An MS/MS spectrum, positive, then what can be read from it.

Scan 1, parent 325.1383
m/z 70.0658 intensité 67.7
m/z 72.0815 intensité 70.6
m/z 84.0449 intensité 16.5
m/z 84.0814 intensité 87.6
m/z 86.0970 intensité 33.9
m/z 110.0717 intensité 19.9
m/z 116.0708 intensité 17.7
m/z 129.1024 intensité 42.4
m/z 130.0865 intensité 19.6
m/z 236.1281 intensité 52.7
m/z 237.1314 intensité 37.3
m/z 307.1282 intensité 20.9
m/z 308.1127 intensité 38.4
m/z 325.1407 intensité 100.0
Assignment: Precursor loses NH3 to 308.1127, H2O to 307.1282. Candidate ion formulas, none certain: C15H21N2O6+ 0.77. The first would be C15H20N2O6 as [M+H]+. If C15H21N2O6+: main product ions: 308.1127 C15H18NO6+, 307.1282 C15H19N2O5+, 236.1281 C13H18NO3+, 130.0865 C6H12NO2+, 129.1024 C6H13N2O+, 116.0708 C5H10NO2+, 86.0970 C5H12N+, 84.0814 C5H10N+, 84.0449 C4H6NO+, 72.0815 C4H10N+, 70.0658 C4H8N+. Observed at 0.5 min.

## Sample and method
Species: Homo sapiens
Acquired on: Q Exactive
Method: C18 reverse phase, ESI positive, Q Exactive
Extract: methanol-water (1:1)
Time: visit T1
Treatment: anti-inflammatory diet
Material: feces
Clinical group: rheumatoid arthritis
Data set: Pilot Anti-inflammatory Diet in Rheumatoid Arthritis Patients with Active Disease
